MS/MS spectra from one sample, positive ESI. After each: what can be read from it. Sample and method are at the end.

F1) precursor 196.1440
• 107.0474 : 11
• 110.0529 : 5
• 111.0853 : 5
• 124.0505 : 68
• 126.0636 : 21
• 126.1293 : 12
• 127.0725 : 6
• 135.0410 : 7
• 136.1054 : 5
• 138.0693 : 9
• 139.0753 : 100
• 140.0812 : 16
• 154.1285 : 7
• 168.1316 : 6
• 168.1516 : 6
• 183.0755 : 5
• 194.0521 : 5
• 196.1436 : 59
Tentative composition C10H18N3O+. A better scan would help confirm this. Elutes at 3.4 min.

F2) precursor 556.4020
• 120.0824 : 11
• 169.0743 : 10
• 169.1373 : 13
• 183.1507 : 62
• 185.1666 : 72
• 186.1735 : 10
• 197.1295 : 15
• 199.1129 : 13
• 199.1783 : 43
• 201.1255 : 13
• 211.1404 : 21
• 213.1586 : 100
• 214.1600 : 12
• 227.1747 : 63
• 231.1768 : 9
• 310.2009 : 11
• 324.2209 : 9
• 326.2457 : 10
Formula: undetermined. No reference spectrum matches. Elutes at 3.8 min.

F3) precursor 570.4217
• 129.1050 : 16
• 183.1500 : 24 [C10H19N2O+]
• 185.1653 : 43 [C10H21N2O+]
• 199.1796 : 97 [C11H23N2O+]
• 200.1883 : 19
• 211.1430 : 37 [C11H19N2O2+]
• 213.1615 : 88 [C16H21+]
• 214.1582 : 12 [C15H20N+]
• 227.1727 : 100
• 228.1748 : 11
• 229.1534 : 15 [C11H21N2O3+]
• 245.1867 : 10 [C12H25N2O3+]
• 254.1547 : 10 [C17H20NO+]
• 302.1458 : 12 [C11H20N5O5+]
• 326.2410 : 21
• 350.1816 : 10
• 439.3122 : 10 [C24H43N2O5+ (loss of C5H13N3O)]
• 568.3196 : 10
Likely formula C29H55N5O6 ([M+H]+, ion C29H56N5O6+). Class: Carboxylic acids and derivatives. A better scan would help confirm this. Elutes at 4.0 min.

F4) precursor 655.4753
• 171.1483 : 13 [C9H19N2O+]
• 185.1645 : 49 [C10H21N2O+]
• 199.1444 : 52 [C10H19N2O2+]
• 199.1778 : 20
• 211.1443 : 10 [C11H19N2O2+]
• 213.1586 : 100 [C11H21N2O2+]
• 214.1606 : 8
• 227.1749 : 40 [C12H23N2O2+]
• 231.1688 : 11 [C11H23N2O3+]
• 245.1833 : 7
• 298.2126 : 11 [C15H28N3O3+]
• 312.2254 : 65
• 313.2285 : 8
• 326.2440 : 29
• 327.2454 : 7
• 340.2586 : 8 [C18H34N3O3+]
• 411.2936 : 12
• 425.3062 : 20 [C17H41N6O6+]
Tentatively CC(C)CC(N)C(=O)NC(CC(C)C)C(=O)NC(CC(C)C)C(=O)NC(C(=O)NC(C(=O)NC(C(=O)O)C(C)C)C(C)C)C(C)C or a related isomer (C33H62N6O7, [M+H]+). Elutes at 4.0 min.

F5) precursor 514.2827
• 126.0229 : 34 [C2H8NO3S+]
• 197.1345 : 19 [C12H21S+]
• 199.1446 : 20
• 208.0640 : 20 [C7H14NO4S+]
• 209.1317 : 18 [C16H17+]
• 211.1460 : 19 [C16H19+]
• 213.1587 : 21
• 227.1435 : 43 [C16H19O+]
• 235.1445 : 22
• 243.1414 : 17 [C13H23O2S+]
• 253.1611 : 20 [C15H25OS+]
• 307.2378 : 27
• 317.2271 : 40
• 335.2361 : 100
• 336.2399 : 25
• 353.2484 : 57
• 460.2479 : 35
• 478.2532 : 20
Tentatively 7-oxo-taurodeoxycholate, CC(CCC(=O)NCCS(=O)(=O)O)C1CCC2C3C(=O)CC4CC(O)CCC4(C)C3CC(O)C12C (C26H43NO7S, [M+H]+). Class: Steroids and steroid derivatives. Elutes at 4.1 min.
Possible structures for C26H43NO7S [M+H]+ (probability): 7-oxo-taurodeoxycholate, CC(CCC(=O)NCCS(=O)(=O)O)C1CCC2C3C(=O)CC4CC(O)CCC4(C)C3CC(O)C12C 0.68 | none of these 0.32

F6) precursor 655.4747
• 171.1443 : 11
• 185.1649 : 41 [C10H21N2O+]
• 186.1666 : 10
• 199.1438 : 39 [C10H19N2O2+]
• 199.1807 : 21 [C11H23N2O+]
• 200.1476 : 13
• 213.1599 : 100 [C11H21N2O2+]
• 214.1641 : 18
• 227.1376 : 8 [C11H19N2O3+]
• 227.1747 : 27 [C12H23N2O2+]
• 231.1707 : 12 [C11H23N2O3+]
• 298.2110 : 11 [C15H28N3O3+]
• 312.2248 : 42
• 326.2448 : 27
• 327.2493 : 9
• 340.2557 : 12
• 411.2973 : 11 [C21H39N4O4+]
• 425.3182 : 17
Tentatively CC(C)CC(N)C(=O)NC(CC(C)C)C(=O)NC(CC(C)C)C(=O)NC(C(=O)NC(C(=O)NC(C(=O)O)C(C)C)C(C)C)C(C)C or a related isomer (C33H62N6O7, [M+H]+). Elutes at 4.1 min.

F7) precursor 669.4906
• 183.1509 : 8
• 185.1642 : 45 [C10H21N2O+]
• 199.1451 : 22 [C10H19N2O2+]
• 199.1808 : 28 [C11H23N2O+]
• 211.1449 : 14 [C11H19N2O2+]
• 213.1598 : 100 [C11H21N2O2+]
• 214.1651 : 10
• 227.1749 : 56 [C12H23N2O2+]
• 231.1684 : 12
• 245.1831 : 10
• 281.2155 : 6 [C11H29N4O4+]
• 312.2255 : 30
• 326.2425 : 62 [C17H32N3O3+]
• 327.2426 : 9 [C21H31N2O+]
• 340.2514 : 10
• 425.3148 : 12 [C22H41N4O4+]
• 439.3270 : 11
• 538.4023 : 7 [C33H52N3O3+ (loss of CH13N3O4)]
Likely formula C34H64N6O7 ([M+H]+, ion C34H65N6O7+). A better scan would help confirm this. Elutes at 4.2 min.

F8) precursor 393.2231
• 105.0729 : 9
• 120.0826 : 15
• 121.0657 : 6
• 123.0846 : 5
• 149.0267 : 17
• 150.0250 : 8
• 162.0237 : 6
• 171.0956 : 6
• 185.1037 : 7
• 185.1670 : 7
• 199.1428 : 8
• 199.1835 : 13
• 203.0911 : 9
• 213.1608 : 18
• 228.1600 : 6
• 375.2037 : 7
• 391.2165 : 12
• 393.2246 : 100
Precursor loses C6H12O6 to 213.1608. Formula: undetermined. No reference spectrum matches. Elutes at 4.5 min.

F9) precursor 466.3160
• 112.1123 : 13 [C7H14N+]
• 129.1372 : 9
• 145.1028 : 8
• 159.1179 : 8 [C12H15+]
• 173.1317 : 9 [C13H17+]
• 199.1495 : 25 [C15H19+]
• 201.1625 : 9 [C15H21+]
• 209.1293 : 11
• 213.1608 : 9
• 215.1801 : 35 [C16H23+]
• 227.1394 : 12
• 255.2115 : 100 [C19H27+]
• 256.2137 : 19
• 273.2162 : 18
• 320.2918 : 17 [C21H38NO+ (loss of C5H6O5)]
• 321.2995 : 8
• 337.2508 : 12 [C24H33O+ (loss of C2H11NO5)]
• 412.2841 : 14 [C26H38NO3+ (loss of 3 H2O)]
Tentatively glycocholic acid, CC(CCC(=O)NCC(=O)O)C1CCC2C3C(O)CC4CC(O)CCC4(C)C3CC(O)C12C (C26H43NO6, [M+H]+). Class: Steroids and steroid derivatives. A better scan would help confirm this. Elutes at 4.6 min.
Possible structures for C26H43NO6 [M+H]+ (probability): glycocholic acid, CC(CCC(=O)NCC(=O)O)C1CCC2C3C(O)CC4CC(O)CCC4(C)C3CC(O)C12C 0.61 | CC(CCC(=O)NCC(=O)O)C1CCC2C3(O)CCC4CC(O)CCC4(C)C3CC(O)C12C 0.05 | none of these 0.34

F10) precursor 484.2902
• 105.0749 : 5
• 119.0897 : 4
• 141.0178 : 15 [C6H5O4+]
• 145.1025 : 11
• 147.1171 : 9 [C11H15+]
• 159.1160 : 8 [C12H15+]
• 161.1330 : 8 [C12H17+]
• 173.1311 : 9 [C13H17+]
• 177.1223 : 4
• 199.1479 : 10 [C15H19+]
• 201.1628 : 6 [C15H21+]
• 213.1651 : 6 [C16H21+]
• 215.1806 : 15 [C16H23+]
• 255.2111 : 100 [C19H27+]
• 256.2133 : 20
• 273.2197 : 40 [C19H29O+]
• 274.2247 : 5
• 412.2755 : 5
Likely Androsterone glucuronide, CC12CCC3C(CCC4CC(OC5OC(C(=O)O)C(O)C(O)C5O)CCC43C)C1CCC2=O or a close isomer (C25H38O8, [M+NH4]+). Class: Steroids and steroid derivatives. Elutes at 4.6 min.
Possible structures for C25H38O8 [M+NH4]+ (probability): Androsterone glucuronide, CC12CCC3C(CCC4CC(OC5OC(C(=O)O)C(O)C(O)C5O)CCC43C)C1CCC2=O 0.73 | 5alpha-dihydrotestosterone 17-O-(beta-glucuronate), CC12CCC(=O)CC1CCC1C2CCC2(C)C(OC3OC(C(=O)O)C(O)C(O)C3O)CCC12 0.05 | none of these 0.22

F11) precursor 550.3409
• 137.0448 : 6 [C4H9O5+]
• 147.1145 : 6
• 159.1172 : 16 [C12H15+]
• 185.1573 : 6
• 199.1528 : 7 [C12H23S+]
• 202.0981 : 6
• 213.1598 : 12
• 219.1731 : 6 [C15H23O+]
• 241.1066 : 8 [C12H17O5+]
• 253.2001 : 9 [C16H29S+]
• 363.2931 : 8 [C20H43O3S+ (loss of C7H9NO5)]
• 381.3140 : 38 [C24H45OS+ (loss of C3H7NO7)]
• 382.3104 : 10
• 399.3230 : 100
• 400.3217 : 34
• 417.3363 : 71 [C24H49O3S+ (loss of C3H3NO5)]
• 418.3336 : 21
• 550.3411 : 10 [C27H52NO8S+ (precursor)]
Tentative composition C27H52NO8S+. Class: Steroids and steroid derivatives. Elutes at 4.9 min.

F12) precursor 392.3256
• 95.0619 : 10
• 96.0644 : 2
• 110.0730 : 3
• 122.0864 : 2
• 149.0213 : 3
• 254.2772 : 3
• 317.2976 : 3
• 319.3097 : 100 [C21H39N2+ (loss of C2H3NO2)]
• 320.3102 : 18
• 329.2934 : 3
• 331.3083 : 6 [C22H39N2+ (loss of CH3NO2)]
• 346.3189 : 62 [C22H40N3+ (loss of CH2O2)]
• 347.3204 : 11
• 348.3342 : 23 [C22H42N3+ (loss of CO2)]
• 349.3332 : 5
• 357.2853 : 3
• 376.2541 : 6
• 392.3254 : 65 [C23H42N3O2+ (precursor)]
Likely formula C23H41N3O2 ([M+H]+, ion C23H42N3O2+). Class: Carboxylic acids and derivatives. Elutes at 5.3 min.
Possible structures for C23H41N3O2 [M+H]+ (probability): CCCCCCCCC=CCCCCCCCNC(Cc1cnc[nH]1)C(=O)O (in silico) 0.09 | CCCCCCCCCCCCCCCCC1NC(C(=O)O)Cc2[nH]cnc21 (in silico) 0.06 | none of these 0.85

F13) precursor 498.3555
• 98.9886 : 2
• 104.0815 : 5
• 104.1071 : 73 [C5H14NO+]
• 105.1001 : 3
• 105.1118 : 5
• 125.0002 : 16 [C2H6O4P+]
• 129.1015 : 3
• 156.0775 : 2
• 175.1239 : 3
• 178.1212 : 2
• 181.0159 : 6
• 184.0737 : 100
• 185.0766 : 5
• 202.0940 : 9
• 441.2289 : 10
• 480.3654 : 3
• 496.3011 : 2
• 498.3499 : 26 [C24H53NO7P+ (precursor)]
Tentatively 1-O-(1-hydroxyhexadecyl)-glycero-3-phosphocholine, CCCCCCCCCCCCCCCC(O)OCC(O)COP(=O)([O-])OCC[N+](C)(C)C or a related isomer (C24H52NO7P, [M+H]+). Class: Glycerophospholipids. Elutes at 5.5 min.
Possible structures for C24H52NO7P [M+H]+ (probability): 1-O-(1-hydroxyhexadecyl)-glycero-3-phosphocholine, CCCCCCCCCCCCCCCC(O)OCC(O)COP(=O)([O-])OCC[N+](C)(C)C 0.51 | CCCCCCCCCCCCCCCCOOCC(O)COP(=O)([O-])OCC[N+](C)(C)C 0.04 | none of these 0.45

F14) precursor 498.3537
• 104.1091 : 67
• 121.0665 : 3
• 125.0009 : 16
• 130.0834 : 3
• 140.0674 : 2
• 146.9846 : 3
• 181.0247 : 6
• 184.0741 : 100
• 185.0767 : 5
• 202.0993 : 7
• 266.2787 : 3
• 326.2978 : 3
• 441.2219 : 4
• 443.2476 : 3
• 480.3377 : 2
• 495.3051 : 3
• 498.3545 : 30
Tentative composition C24H53NO7P+. Another ion of the same compound would help confirm this. Elutes at 5.5 min.

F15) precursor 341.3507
• 103.1241 : 7 [C5H15N2+]
• 109.1029 : 8
• 131.0859 : 5
• 137.0580 : 7
• 152.0614 : 4
• 153.0663 : 5
• 157.1021 : 4
• 233.0335 : 9
• 239.2363 : 16 [C16H31O+ (loss of C5H14N2)]
• 251.0497 : 7
• 256.2180 : 4
• 256.2626 : 22 [C16H34NO+ (loss of C5H11N)]
• 257.2629 : 5
• 277.1651 : 5
• 324.3247 : 86 [C21H42NO+ (loss of NH3)]
• 325.3290 : 19
• 327.0783 : 41
• 341.3512 : 100 [C21H45N2O+ (precursor)]
Likely formula C21H44N2O ([M+H]+, ion C21H45N2O+). Class: Fatty Acyls. Elutes at 5.7 min.

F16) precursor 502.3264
• 104.1080 : 36 [C5H14NO+]
• 110.0754 : 5
• 120.0824 : 4
• 140.0731 : 4
• 146.9785 : 18
• 156.0775 : 4
• 160.0844 : 3
• 184.0726 : 18
• 240.0940 : 3
• 333.3331 : 3
• 344.2996 : 5
• 355.2699 : 4
• 360.3543 : 3
• 399.2318 : 3
• 443.2504 : 100 [C21H41NaO6P+ (loss of C3H9N)]
• 444.2540 : 23
• 445.2362 : 3
• 502.3302 : 12 [C24H50NNaO6P+ (precursor)]
Likely formula C24H50NO6P ([M+Na]+, ion C24H50NNaO6P+). Class: Glycerophospholipids. Elutes at 5.7 min.

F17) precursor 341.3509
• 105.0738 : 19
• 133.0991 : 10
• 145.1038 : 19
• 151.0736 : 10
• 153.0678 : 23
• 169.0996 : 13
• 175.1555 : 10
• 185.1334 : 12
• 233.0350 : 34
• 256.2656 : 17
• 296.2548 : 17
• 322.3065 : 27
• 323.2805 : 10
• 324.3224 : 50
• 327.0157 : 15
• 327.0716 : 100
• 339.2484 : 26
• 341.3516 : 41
Tentative composition C21H45N2O+. A better scan would help confirm this. Some main peaks are unassigned, so the spectrum may be mixed. Elutes at 5.7 min.

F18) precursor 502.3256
• 104.0894 : 4
• 104.1069 : 25 [C5H14NO+]
• 124.9919 : 2
• 140.0700 : 3
• 146.9809 : 7 [C2H5NaO4P+]
• 164.9930 : 3
• 184.0733 : 7
• 195.0051 : 3
• 237.1091 : 2
• 399.2183 : 3
• 443.2491 : 100 [C21H41NaO6P+ (loss of C3H9N)]
• 444.2509 : 18
• 445.2560 : 4
• 500.3132 : 3
• 500.3716 : 4
Likely formula C24H50NO6P ([M+Na]+, ion C24H50NNaO6P+). Class: Glycerophospholipids. Elutes at 5.8 min.

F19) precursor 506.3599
• 104.1077 : 57 [C5H14NO+]
• 105.1151 : 2
• 110.0697 : 8
• 112.0527 : 2
• 125.0006 : 19 [C2H6O4P+]
• 129.0725 : 3
• 156.0745 : 3
• 181.0276 : 3
• 184.0733 : 100 [C5H15NO4P+]
• 185.0732 : 6
• 212.0939 : 3
• 258.1060 : 2
• 319.3101 : 4
• 331.3064 : 3
• 346.3199 : 5
• 348.2993 : 4
• 444.2428 : 2
• 506.3603 : 15 [C26H53NO6P+ (precursor)]
A weak lead: LPC O-18:2, C26H52NO6P, [M+H]+. Elutes at 5.9 min.

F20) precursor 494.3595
• 104.1073 : 57 [C5H14NO+]
• 105.1092 : 5
• 124.9993 : 17 [C2H6O4P+]
• 155.0098 : 6 [C3H8O5P+]
• 181.0279 : 3
• 184.0735 : 100
• 185.0715 : 4
• 199.0420 : 3
• 216.0632 : 4
• 292.3004 : 37 [C20H38N+]
• 293.2985 : 7
• 310.2997 : 11
• 311.3093 : 3
• 390.2708 : 3
• 446.3022 : 5 [C23H45NO5P+ (loss of C2H8O)]
• 464.3062 : 3
• 479.2499 : 4
• 494.3594 : 26 [C25H53NO6P+ (precursor)]
Likely formula C25H52NO6P ([M+H]+, ion C25H53NO6P+). Class: Glycerophospholipids. Elutes at 6.1 min.

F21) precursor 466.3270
• 95.0870 : 9
• 97.1014 : 19 [C7H13+]
• 98.9847 : 100 [H4O4P+]
• 104.1075 : 13 [C5H14NO+]
• 109.1044 : 9
• 111.1171 : 16 [C8H15+]
• 124.0163 : 10
• 142.0251 : 29 [C2H9NO4P+]
• 155.0099 : 33 [C3H8O5P+]
• 165.1620 : 9 [C12H21+]
• 173.0214 : 47
• 191.1818 : 10
• 292.2960 : 43
• 293.3028 : 14
• 307.3009 : 11 [C21H39O+ (loss of C2H10NO5P)]
• 310.3089 : 9 [C20H40NO+ (loss of C3H9O5P)]
• 327.2896 : 20 [C20H39O3+ (loss of C3H10NO3P)]
• 423.2934 : 9
A weak lead: LPE O-18:1, C23H48NO6P, [M+H]+. Elutes at 6.1 min.

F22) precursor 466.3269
• 97.1026 : 20
• 98.9848 : 100 [H4O4P+]
• 109.1031 : 7
• 111.1183 : 19
• 123.1212 : 8
• 124.0175 : 13
• 142.0260 : 16 [C2H9NO4P+]
• 149.1357 : 6
• 155.0095 : 37 [C3H8O5P+]
• 173.0221 : 48
• 184.0751 : 7
• 292.2986 : 18 [C20H38N+ (loss of C3H11O6P)]
• 307.2826 : 6
• 307.3024 : 6
• 311.3093 : 8
• 327.2630 : 7
• 327.2866 : 9 [C20H39O3+ (loss of C3H10NO3P)]
• 423.2585 : 8
A weak lead: LPE O-18:1, C23H48NO6P, [M+H]+. Elutes at 6.1 min.

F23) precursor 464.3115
• 98.0961 : 2
• 98.9843 : 7 [H4O4P+]
• 104.1064 : 2
• 111.1185 : 2
• 155.0079 : 5
• 173.0183 : 3
• 184.0702 : 9
• 292.2974 : 100 [C20H38N+ (loss of C3H9O6P)]
• 293.3015 : 22
• 310.3053 : 35
• 311.3079 : 6
• 390.2402 : 3
• 390.2784 : 7 [C20H41NO4P+ (loss of C3H6O2)]
• 391.2748 : 4
• 446.2878 : 4
• 461.3601 : 3
• 464.3153 : 9 [C23H47NO6P+ (precursor)]
Tentative composition C23H47NO6P+. A better scan would help confirm this. Elutes at 6.2 min.

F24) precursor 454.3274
• 98.9863 : 42
• 142.0231 : 8
• 155.0097 : 19 [C3H8O5P+]
• 160.0832 : 4
• 166.0454 : 5
• 173.0220 : 7
• 182.1367 : 5
• 184.0760 : 4
• 280.2989 : 100 [C19H38N+ (loss of C3H11O6P)]
• 281.3022 : 23
• 282.3046 : 4
• 298.3077 : 24 [C19H40NO+ (loss of C3H9O5P)]
• 313.3013 : 9
• 378.2625 : 5
• 389.2948 : 5
• 411.2860 : 6 [C20H44O6P+ (loss of C2H5N)]
• 451.3686 : 6
• 452.3128 : 5
Tentative composition C22H49NO6P+. Elutes at 6.2 min.

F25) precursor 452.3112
• 98.9825 : 2
• 155.0118 : 6
• 280.2982 : 100 [C19H38N+ (loss of C3H9O6P)]
• 281.3024 : 21
• 282.3094 : 3
• 298.3091 : 24 [C19H40NO+ (loss of C3H7O5P)]
• 299.3088 : 7
• 333.3213 : 2
• 378.2747 : 6 [C19H41NO4P+ (loss of C3H6O2)]
• 434.2961 : 4
• 452.3124 : 8 [C22H47NO6P+ (precursor)]
A weak lead: LPE O-17:1, C22H46NO6P, [M+H]+. Elutes at 6.3 min.

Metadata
Source given for the study: animalia
Instrument: maXis
Preparation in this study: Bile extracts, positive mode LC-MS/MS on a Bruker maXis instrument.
Material: bile
Method: positive mode LC-MS/MS, maXis
Project: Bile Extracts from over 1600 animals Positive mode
